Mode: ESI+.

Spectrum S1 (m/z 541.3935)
x=99.080; rel_int=27.1; ann=C6H11O+
x=103.038; rel_int=12.8; ann=C4H7O3+
x=115.074; rel_int=19.8; ann=C6H11O2+
x=117.091; rel_int=100.0; ann=C6H13O2+
x=118.093; rel_int=11.6
x=127.112; rel_int=5.8; ann=C8H15O+
x=133.087; rel_int=6.0
x=157.122; rel_int=75.0; ann=C9H17O2+
x=158.126; rel_int=9.0
x=175.133; rel_int=89.1; ann=C9H19O3+
x=176.138; rel_int=5.8
x=177.109; rel_int=5.5
x=191.090; rel_int=5.8; ann=C8H15O5+
x=215.165; rel_int=13.5; ann=C12H23O3+
x=233.174; rel_int=46.5; ann=C12H25O4+
x=234.177; rel_int=10.6
x=249.131; rel_int=6.7
x=291.216; rel_int=21.1; ann=C15H31O5+
x=292.218; rel_int=6.7
x=309.228; rel_int=6.7; ann=C15H33O6+
x=349.262; rel_int=9.3
x=367.268; rel_int=6.7; ann=C18H39O7+ loss of C9H18O3
x=368.735; rel_int=5.4
x=371.125; rel_int=9.7
x=507.365; rel_int=8.4
x=525.285; rel_int=5.1
x=539.289; rel_int=6.2
x=541.396; rel_int=38.1; ann=C27H57O10+ precursor
-> Likely PPG (9), CC(O)COC(C)COC(C)COC(C)COC(C)COC(C)COC(C)COC(C)COC(C)CO (C27H56O10, [M+H]+). RT = 5.1 min.
Ranked candidates for C27H56O10 [M+H]+: 77% PPG (9), CC(O)COC(C)COC(C)COC(C)COC(C)COC(C)COC(C)COC(C)COC(C)CO; 23% not listed

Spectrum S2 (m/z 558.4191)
x=99.080; rel_int=13.6; ann=C6H11O+
x=103.074; rel_int=11.4; ann=C5H11O2+
x=115.074; rel_int=33.1
x=117.091; rel_int=63.3; ann=C6H13O2+
x=125.096; rel_int=28.8; ann=C8H13O+
x=131.070; rel_int=39.6; ann=C6H11O3+
x=133.084; rel_int=10.6
x=143.107; rel_int=24.4; ann=C8H15O2+
x=157.122; rel_int=20.3; ann=C9H17O2+
x=175.132; rel_int=48.2; ann=C9H19O3+
x=189.115; rel_int=22.3; ann=C12H15NO+•
x=227.129; rel_int=16.8; ann=C12H19O4+
x=233.174; rel_int=34.2; ann=C12H25O4+
x=245.138; rel_int=40.2; ann=C12H21O5+
x=247.157; rel_int=10.3; ann=C15H21NO2+•
x=277.214; rel_int=13.7; ann=C18H29O2+
x=291.215; rel_int=11.3; ann=C15H31O5+
x=295.105; rel_int=11.4
x=371.124; rel_int=14.2
x=503.332; rel_int=10.7
x=521.351; rel_int=23.3
x=539.357; rel_int=42.8
x=540.371; rel_int=11.1
x=541.393; rel_int=77.7; ann=C27H57O10+ loss of NH3
x=542.396; rel_int=23.5
x=543.396; rel_int=9.0
x=556.405; rel_int=100.0
x=558.423; rel_int=89.3; ann=C27H60NO10+ precursor
-> Best ion formula, uncertain: C27H60NO10+. The call may need more than this one scan. RT = 5.2 min

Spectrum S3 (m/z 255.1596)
x=135.117; rel_int=4.8; ann=C10H15+ loss of C4H8O4
x=163.112; rel_int=13.5; ann=C11H15O+ loss of C3H8O3
x=181.122; rel_int=5.4; ann=C11H17O2+ loss of C3H6O2
x=209.117; rel_int=4.9; ann=C12H17O3+ loss of C2H6O
x=227.128; rel_int=100.0; ann=C12H19O4+ loss of C2H4
x=228.133; rel_int=13.7
x=255.160; rel_int=19.3; ann=C14H23O4+ precursor
-> Ion C14H23O4+, likely [M+H]+ of C14H22O4; structure open. A better scan would help confirm this. RT = 5.2 min

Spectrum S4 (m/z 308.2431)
x=95.087; rel_int=12.4
x=99.082; rel_int=25.2
x=101.058; rel_int=9.6; ann=C5H9O2+
x=115.074; rel_int=9.0; ann=C6H11O2+ loss of C9H23NO3
x=117.089; rel_int=14.4
x=125.097; rel_int=5.5; ann=C8H13O+ loss of C7H21NO4
x=127.081; rel_int=5.8
x=137.059; rel_int=5.5; ann=C8H9O2+ loss of C7H25NO3
x=155.107; rel_int=13.7; ann=C9H15O2+ loss of C6H19NO3
x=157.123; rel_int=31.6; ann=C9H17O2+ loss of C6H17NO3
x=158.128; rel_int=5.5
x=173.091; rel_int=8.9
x=175.135; rel_int=20.1; ann=C12H17N+•
x=178.138; rel_int=9.1
x=179.107; rel_int=9.5
x=191.105; rel_int=6.0
x=193.084; rel_int=5.9
x=218.067; rel_int=5.8
x=233.174; rel_int=9.2; ann=C12H25O4+ loss of C3H9NO
x=245.198; rel_int=5.4
x=263.084; rel_int=5.9
x=273.145; rel_int=5.5
x=289.183; rel_int=16.1
x=290.182; rel_int=10.0
x=291.216; rel_int=100.0; ann=C15H31O5+ loss of NH3
x=291.277; rel_int=7.5
x=292.220; rel_int=24.7
x=293.198; rel_int=9.3
-> Best ion formula, uncertain: C15H34NO5+. RT = 5.3 min

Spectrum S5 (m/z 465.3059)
x=99.080; rel_int=24.7; ann=C6H11O+
x=100.081; rel_int=3.6
x=101.095; rel_int=4.6; ann=C6H13O+
x=115.076; rel_int=11.4; ann=C6H11O2+
x=117.055; rel_int=6.5; ann=C5H9O3+
x=117.091; rel_int=7.9; ann=C6H13O2+
x=157.123; rel_int=100.0; ann=C9H17O2+
x=158.126; rel_int=9.5
x=175.097; rel_int=5.0; ann=C8H15O4+
x=175.133; rel_int=5.3; ann=C9H19O3+
x=215.165; rel_int=22.6; ann=C12H23O3+
x=216.170; rel_int=3.5
x=233.139; rel_int=4.1; ann=C11H21O5+
x=233.175; rel_int=3.7
x=251.150; rel_int=3.5
x=291.178; rel_int=4.1; ann=C14H27O6+ loss of C9H18O3
x=463.264; rel_int=3.4
-> Ion C23H45O9+, likely [M+H]+ of C23H44O9; structure open. RT = 5.4 min

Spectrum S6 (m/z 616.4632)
x=99.081; rel_int=8.1; ann=C6H11O+
x=115.075; rel_int=5.7; ann=C6H11O2+
x=117.091; rel_int=26.7; ann=C6H13O2+
x=131.070; rel_int=16.6; ann=C6H11O3+
x=157.122; rel_int=20.2; ann=C9H17O2+
x=175.134; rel_int=22.8; ann=C9H19O3+
x=189.111; rel_int=3.9
x=215.164; rel_int=8.4; ann=C12H23O3+
x=233.176; rel_int=15.0; ann=C12H25O4+
x=273.205; rel_int=3.3
x=291.219; rel_int=7.7
x=349.259; rel_int=6.8
x=407.302; rel_int=3.5
x=561.362; rel_int=8.0
x=599.436; rel_int=37.7; ann=C30H63O11+ loss of NH3
x=600.441; rel_int=14.4
x=601.449; rel_int=3.1
x=614.412; rel_int=99.2
x=616.464; rel_int=100.0; ann=C30H66NO11+ precursor
-> Ion formula C30H66NO11+; adduct and structure open. Class: Organooxygen compounds. RT = 5.4 min

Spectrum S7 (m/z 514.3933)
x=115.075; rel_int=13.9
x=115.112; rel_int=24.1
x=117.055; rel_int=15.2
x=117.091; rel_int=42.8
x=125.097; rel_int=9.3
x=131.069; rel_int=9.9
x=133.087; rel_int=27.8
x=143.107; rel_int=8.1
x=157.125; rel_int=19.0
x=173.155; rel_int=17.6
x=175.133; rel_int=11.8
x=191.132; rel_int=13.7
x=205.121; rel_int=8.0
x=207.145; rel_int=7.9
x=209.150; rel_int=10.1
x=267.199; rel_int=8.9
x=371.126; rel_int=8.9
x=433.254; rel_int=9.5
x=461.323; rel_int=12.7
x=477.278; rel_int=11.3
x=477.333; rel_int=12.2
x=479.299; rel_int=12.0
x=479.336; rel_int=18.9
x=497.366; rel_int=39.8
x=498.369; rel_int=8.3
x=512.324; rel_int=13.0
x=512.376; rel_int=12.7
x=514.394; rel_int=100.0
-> Mass differences fit NH3 to 497.366. Low-mass fragments fit 143.107 C8H15O2+, 125.097 C8H13O+. Formula candidates: C29H56NO4S+ 0.19. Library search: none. RT = 5.6 min

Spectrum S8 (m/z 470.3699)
x=85.065; rel_int=9.1; ann=C5H9O+
x=87.046; rel_int=13.9
x=89.060; rel_int=16.7; ann=C4H9O2+
x=99.080; rel_int=43.7; ann=C6H11O+
x=103.039; rel_int=22.6; ann=C4H7O3+
x=115.076; rel_int=9.4; ann=C6H11O2+
x=115.111; rel_int=20.5; ann=C7H15O+
x=117.091; rel_int=29.1; ann=C6H13O2+
x=131.071; rel_int=10.2
x=133.086; rel_int=27.8; ann=C6H13O3+
x=141.093; rel_int=12.9
x=147.103; rel_int=21.6; ann=C10H13N+•
x=157.122; rel_int=62.7; ann=C9H17O2+
x=158.126; rel_int=14.8
x=173.155; rel_int=40.5; ann=C10H21O2+
x=175.134; rel_int=14.0; ann=C12H17N+•
x=177.111; rel_int=19.6
x=207.136; rel_int=12.8
x=269.136; rel_int=10.0
x=295.108; rel_int=8.7
x=435.280; rel_int=10.5
x=437.336; rel_int=8.9
x=451.266; rel_int=14.3
x=453.345; rel_int=86.9; ann=C23H49O8+ loss of NH3
x=454.346; rel_int=22.3
x=468.273; rel_int=10.2
x=468.351; rel_int=15.7
x=470.368; rel_int=100.0; ann=C23H52NO8+ precursor
-> Best ion formula, uncertain: C23H52NO8+. RT = 5.6 min

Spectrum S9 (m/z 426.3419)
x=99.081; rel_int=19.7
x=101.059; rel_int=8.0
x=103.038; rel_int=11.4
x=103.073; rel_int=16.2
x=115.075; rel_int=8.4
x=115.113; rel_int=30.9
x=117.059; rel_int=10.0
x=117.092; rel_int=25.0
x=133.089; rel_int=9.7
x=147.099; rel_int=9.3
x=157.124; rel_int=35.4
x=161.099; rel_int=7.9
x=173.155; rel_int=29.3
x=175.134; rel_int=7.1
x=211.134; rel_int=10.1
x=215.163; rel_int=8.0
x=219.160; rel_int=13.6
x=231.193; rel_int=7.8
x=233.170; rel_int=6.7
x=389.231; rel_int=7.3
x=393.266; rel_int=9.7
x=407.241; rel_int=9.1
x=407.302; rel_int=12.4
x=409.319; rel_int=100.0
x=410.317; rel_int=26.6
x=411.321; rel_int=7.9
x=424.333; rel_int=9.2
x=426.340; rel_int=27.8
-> Low-mass fragments fit 115.113 C7H15O+, 103.038 C4H7O3+, 99.081 C6H11O+. No confident formula. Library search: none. RT = 5.6 min

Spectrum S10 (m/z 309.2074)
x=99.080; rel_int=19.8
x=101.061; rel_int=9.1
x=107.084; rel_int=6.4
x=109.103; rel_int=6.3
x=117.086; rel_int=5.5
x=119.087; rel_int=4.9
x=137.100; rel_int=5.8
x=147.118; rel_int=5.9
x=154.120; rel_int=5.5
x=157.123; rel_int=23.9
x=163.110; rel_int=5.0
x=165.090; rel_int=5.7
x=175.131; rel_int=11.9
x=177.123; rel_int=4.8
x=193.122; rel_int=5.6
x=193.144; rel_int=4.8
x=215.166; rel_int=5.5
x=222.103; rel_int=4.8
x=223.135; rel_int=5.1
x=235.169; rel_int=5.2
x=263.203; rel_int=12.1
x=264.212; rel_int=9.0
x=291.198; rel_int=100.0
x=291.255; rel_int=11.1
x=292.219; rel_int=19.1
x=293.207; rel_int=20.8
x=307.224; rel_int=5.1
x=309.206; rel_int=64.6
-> Best ion formula, uncertain: C18H29O4+. RT = 5.6 min

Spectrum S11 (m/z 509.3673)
x=99.080; rel_int=44.6; ann=C6H11O+
x=101.095; rel_int=17.0; ann=C6H13O+
x=115.075; rel_int=20.5; ann=C6H11O2+
x=115.111; rel_int=15.1; ann=C7H15O+
x=117.057; rel_int=12.4
x=117.090; rel_int=23.3; ann=C6H13O2+
x=133.086; rel_int=25.4; ann=C6H13O3+
x=143.106; rel_int=23.5; ann=C8H15O2+
x=145.125; rel_int=7.7
x=157.123; rel_int=100.0; ann=C9H17O2+
x=158.126; rel_int=20.0
x=159.138; rel_int=11.8; ann=C9H19O2+
x=177.112; rel_int=11.5; ann=C8H17O4+
x=201.158; rel_int=13.2
x=215.165; rel_int=9.4; ann=C12H23O3+
x=219.160; rel_int=14.9; ann=C11H23O4+
x=279.160; rel_int=8.0; ann=C16H23O4+
x=295.104; rel_int=10.3
x=309.181; rel_int=7.6
x=349.217; rel_int=7.9
x=371.231; rel_int=8.8
x=393.221; rel_int=9.3
x=475.310; rel_int=8.7
x=506.357; rel_int=10.8
x=507.267; rel_int=10.0
x=507.294; rel_int=12.1
x=507.331; rel_int=22.7
x=509.372; rel_int=20.4; ann=C26H53O9+ precursor
-> Best ion formula, uncertain: C26H53O9+. RT = 5.6 min.
Ranked candidates for C26H52O9 [M+H]+: 6% CCC(C)C(=O)OCCCOCCCOCCCOCCCOCCCOCCCOCCCO; 5% CCCCCCC(=O)OCCOCCOCCOCCOCCOCCOCCOCC(C)CC; 89% not listed

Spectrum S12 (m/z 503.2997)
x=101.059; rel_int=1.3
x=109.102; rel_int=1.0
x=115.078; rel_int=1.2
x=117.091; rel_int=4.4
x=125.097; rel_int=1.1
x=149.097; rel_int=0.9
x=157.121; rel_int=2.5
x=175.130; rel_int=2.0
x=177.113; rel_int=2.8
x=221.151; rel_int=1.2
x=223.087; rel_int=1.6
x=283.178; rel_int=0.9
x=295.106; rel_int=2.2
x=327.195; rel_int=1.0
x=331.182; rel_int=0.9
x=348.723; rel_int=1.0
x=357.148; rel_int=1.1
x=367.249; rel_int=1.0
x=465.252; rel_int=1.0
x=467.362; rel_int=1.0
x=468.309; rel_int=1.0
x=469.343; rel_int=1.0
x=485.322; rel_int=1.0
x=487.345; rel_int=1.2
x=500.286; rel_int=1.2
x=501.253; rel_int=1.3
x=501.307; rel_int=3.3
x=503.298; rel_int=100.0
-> Low-mass fragments fit 149.097 C10H13O+, 109.102 C8H13+. No confident formula. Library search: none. RT = 5.7 min

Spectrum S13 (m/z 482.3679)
x=99.080; rel_int=21.8; ann=C6H11O+
x=100.083; rel_int=4.3
x=101.095; rel_int=6.5; ann=C6H13O+
x=103.039; rel_int=4.1; ann=C4H7O3+
x=115.075; rel_int=14.3; ann=C6H11O2+
x=115.111; rel_int=6.5; ann=C7H15O+
x=117.092; rel_int=17.6; ann=C6H13O2+
x=133.086; rel_int=6.8; ann=C6H13O3+
x=157.123; rel_int=100.0; ann=C9H17O2+
x=158.123; rel_int=7.3
x=173.151; rel_int=4.0
x=175.132; rel_int=18.1; ann=C9H19O3+
x=176.138; rel_int=5.0
x=215.164; rel_int=27.5; ann=C12H23O3+
x=216.167; rel_int=4.4
x=233.174; rel_int=18.0; ann=C12H25O4+
x=269.136; rel_int=3.4
x=273.208; rel_int=6.4
x=291.212; rel_int=5.1
x=367.273; rel_int=4.8
x=371.242; rel_int=5.8
x=447.316; rel_int=3.9
x=463.318; rel_int=3.7
x=465.343; rel_int=63.9; ann=C24H49O8+ loss of NH3
x=466.346; rel_int=22.7
x=467.351; rel_int=8.5
x=480.352; rel_int=90.7
x=482.365; rel_int=63.1; ann=C24H52NO8+ precursor
-> Ion C24H52NO8+, likely [M+NH4]+ of C24H48O8; structure open. RT = 5.9 min

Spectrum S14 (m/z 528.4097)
x=89.059; rel_int=4.2; ann=C4H9O2+
x=99.080; rel_int=7.1; ann=C6H11O+
x=101.098; rel_int=4.2
x=103.074; rel_int=6.5
x=115.075; rel_int=5.6; ann=C6H11O2+
x=115.111; rel_int=23.2; ann=C7H15O+
x=117.052; rel_int=4.0
x=117.091; rel_int=18.1; ann=C6H13O2+
x=125.095; rel_int=5.2; ann=C8H13O+
x=127.112; rel_int=4.0; ann=C8H15O+
x=133.085; rel_int=10.3; ann=C6H13O3+
x=147.098; rel_int=3.7
x=157.121; rel_int=10.8; ann=C9H17O2+
x=173.155; rel_int=19.4
x=175.135; rel_int=4.2; ann=C12H17N+•
x=177.111; rel_int=5.0; ann=C8H17O4+
x=205.143; rel_int=5.0; ann=C10H21O4+
x=215.127; rel_int=4.2; ann=C11H19O4+
x=231.197; rel_int=5.4; ann=C13H27O3+
x=243.161; rel_int=5.0; ann=C16H21NO+•
x=295.108; rel_int=9.9
x=339.236; rel_int=4.2; ann=C16H35O7+ loss of C10H23NO2
x=357.144; rel_int=8.5
x=455.347; rel_int=3.7
x=511.382; rel_int=30.7; ann=C26H55O9+ loss of NH3
x=512.390; rel_int=8.5
x=526.343; rel_int=5.5
x=528.409; rel_int=100.0; ann=C26H58NO9+ precursor
-> Tentatively CCCCCCCCCCOCCOCCOCCOCCOCCOCCOCCOCCO or a related isomer (C26H54O9, [M+NH4]+). RT = 5.9 min.
Ranked candidates for C26H54O9 [M+NH4]+: 68% CCCCCCCCCCOCCOCCOCCOCCOCCOCCOCCOCCO; 32% not listed

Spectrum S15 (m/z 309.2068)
x=193.123; rel_int=100.0; ann=C12H17O2+ loss of C6H12O2
x=194.126; rel_int=9.4
x=291.197; rel_int=17.8; ann=C18H27O3+ loss of H2O
x=293.213; rel_int=11.4
x=309.206; rel_int=5.1; ann=C18H29O4+ precursor
-> Tentatively the lipid FA 18:4;O2 (C18H28O4, [M+H]+). RT = 6.2 min

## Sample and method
MS platform: maXis
Run type: blank
Project: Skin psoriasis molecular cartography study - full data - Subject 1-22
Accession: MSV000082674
